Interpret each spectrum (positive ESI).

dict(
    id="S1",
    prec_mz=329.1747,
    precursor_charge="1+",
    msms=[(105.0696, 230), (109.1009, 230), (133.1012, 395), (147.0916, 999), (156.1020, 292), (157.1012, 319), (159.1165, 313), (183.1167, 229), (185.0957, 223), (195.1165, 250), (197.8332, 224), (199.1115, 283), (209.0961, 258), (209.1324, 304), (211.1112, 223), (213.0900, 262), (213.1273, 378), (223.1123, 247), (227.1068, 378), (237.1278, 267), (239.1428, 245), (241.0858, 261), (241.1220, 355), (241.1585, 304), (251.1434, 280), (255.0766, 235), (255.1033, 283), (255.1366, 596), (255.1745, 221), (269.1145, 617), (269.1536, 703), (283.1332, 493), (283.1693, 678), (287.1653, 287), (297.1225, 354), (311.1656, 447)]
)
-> Ion formula C20H25O4+; adduct and structure open. It comes off at 11.1 min.
Fragment ions: 105.0696 C8H9+; 109.1009 C8H13+; 133.1012 C10H13+; 157.1012 C12H13+; 159.1165 C12H15+; 183.1167 C14H15+; 185.0957 C13H13O+; 195.1165 C15H15+; 199.1115 C14H15O+; 209.0961 C15H13O+; 209.1324 C16H17+; 211.1112 C15H15O+; 213.0900 C14H13O2+; 213.1273 C15H17O+; 223.1123 C16H15O+; 227.1068 C15H15O2+; 237.1278 C17H17O+; 239.1428 C17H19O+; 241.0858 C15H13O3+; 241.1220 C16H17O2+; 241.1585 C17H21O+; 251.1434 C18H19O+; 255.1745 C18H23O+; 269.1536 C18H21O2+; 283.1332 C18H19O3+; 283.1693 C19H23O2+

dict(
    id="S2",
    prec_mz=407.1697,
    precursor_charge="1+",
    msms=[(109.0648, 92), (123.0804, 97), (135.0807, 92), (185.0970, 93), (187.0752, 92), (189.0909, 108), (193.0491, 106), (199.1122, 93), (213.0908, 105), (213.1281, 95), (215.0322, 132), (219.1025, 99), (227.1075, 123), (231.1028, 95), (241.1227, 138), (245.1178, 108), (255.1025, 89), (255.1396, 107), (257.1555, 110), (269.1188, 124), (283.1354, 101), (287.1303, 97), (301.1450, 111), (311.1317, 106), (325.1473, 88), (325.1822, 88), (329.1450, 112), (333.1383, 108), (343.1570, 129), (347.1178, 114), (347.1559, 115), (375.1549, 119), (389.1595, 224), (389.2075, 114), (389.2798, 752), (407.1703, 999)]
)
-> C21H27O8+; most likely C21H26O8 as [M+H]+. No structure assigned. It comes off at 8.9 min.

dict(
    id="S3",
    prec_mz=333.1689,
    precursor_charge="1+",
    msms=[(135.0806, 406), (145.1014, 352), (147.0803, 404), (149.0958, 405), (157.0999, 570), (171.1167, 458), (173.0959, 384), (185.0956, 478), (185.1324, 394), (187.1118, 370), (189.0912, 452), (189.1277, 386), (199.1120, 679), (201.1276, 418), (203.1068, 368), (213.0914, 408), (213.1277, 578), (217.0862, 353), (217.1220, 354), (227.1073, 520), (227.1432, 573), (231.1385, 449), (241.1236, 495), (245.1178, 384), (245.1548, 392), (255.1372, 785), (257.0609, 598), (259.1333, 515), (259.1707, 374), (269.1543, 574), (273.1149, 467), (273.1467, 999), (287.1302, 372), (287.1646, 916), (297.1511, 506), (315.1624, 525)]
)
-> Ion formula probably C19H25O5+. A better scan would help confirm this. It comes off at 11.3 min.
Fragment ions: 135.0806 C9H11O+; 145.1014 C11H13+; 147.0803 C10H11O+; 149.0958 C10H13O+; 171.1167 C13H15+; 173.0959 C12H13O+; 185.0956 C13H13O+; 185.1324 C14H17+; 187.1118 C13H15O+; 189.0912 C12H13O2+; 189.1277 C13H17O+; 199.1120 C14H15O+; 201.1276 C14H17O+; 203.1068 C13H15O2+; 213.0914 C14H13O2+; 213.1277 C15H17O+; 217.0862 C13H13O3+; 217.1220 C14H17O2+; 227.1073 C15H15O2+; 227.1432 C16H19O+; 231.1385 C15H19O2+; 245.1178 C15H17O3+; 255.1372 C17H19O2+; 259.1333 C16H19O3+; 269.1543 C18H21O2+; 287.1646 C18H23O3+

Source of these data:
Source given for the study: environmental samples
MS platform: Q Exactive
Preparation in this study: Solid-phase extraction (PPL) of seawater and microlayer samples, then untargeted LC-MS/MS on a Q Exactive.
Sample: extract: solid-phase extraction (PPL); material: total organic matter; setting: seaspray mesocosm
Title: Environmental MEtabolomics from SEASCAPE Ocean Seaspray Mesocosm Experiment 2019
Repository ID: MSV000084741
